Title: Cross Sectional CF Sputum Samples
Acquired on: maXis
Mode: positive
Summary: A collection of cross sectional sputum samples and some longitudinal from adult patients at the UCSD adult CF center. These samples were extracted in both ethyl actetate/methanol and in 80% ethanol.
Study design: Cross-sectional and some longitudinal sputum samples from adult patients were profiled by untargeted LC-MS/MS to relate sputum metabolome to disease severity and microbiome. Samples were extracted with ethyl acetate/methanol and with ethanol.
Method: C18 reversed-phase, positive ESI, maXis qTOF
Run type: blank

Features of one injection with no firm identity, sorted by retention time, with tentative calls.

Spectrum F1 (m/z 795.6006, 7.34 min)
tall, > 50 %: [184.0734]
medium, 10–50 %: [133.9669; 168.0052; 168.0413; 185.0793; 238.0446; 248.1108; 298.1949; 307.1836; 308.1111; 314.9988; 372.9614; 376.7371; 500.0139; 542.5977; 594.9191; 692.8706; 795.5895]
Tentatively the lipid SM 40:5;O3 (C45H83N2O7P, [M+H]+).

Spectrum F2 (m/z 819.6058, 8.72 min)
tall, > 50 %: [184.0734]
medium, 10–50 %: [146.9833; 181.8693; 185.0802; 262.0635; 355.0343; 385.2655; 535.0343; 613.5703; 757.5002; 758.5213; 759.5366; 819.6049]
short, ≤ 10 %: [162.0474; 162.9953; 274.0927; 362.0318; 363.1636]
Tentatively the lipid PC O-40:7 (C48H84NO7P, [M+H]+). The selected precursor is its M+1 isotope peak.

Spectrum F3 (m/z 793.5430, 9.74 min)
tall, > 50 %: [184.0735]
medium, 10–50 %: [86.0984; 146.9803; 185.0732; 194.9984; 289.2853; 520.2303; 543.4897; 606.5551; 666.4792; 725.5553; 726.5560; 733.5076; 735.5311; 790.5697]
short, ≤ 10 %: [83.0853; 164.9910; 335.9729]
No annotation.

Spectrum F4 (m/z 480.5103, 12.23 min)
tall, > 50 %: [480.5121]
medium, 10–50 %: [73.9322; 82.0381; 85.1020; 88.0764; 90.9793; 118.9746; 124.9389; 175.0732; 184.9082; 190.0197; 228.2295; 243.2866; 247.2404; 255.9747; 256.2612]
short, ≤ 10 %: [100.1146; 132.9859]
Ion formula probably C32H66NO+. This scan alone may not settle the call.
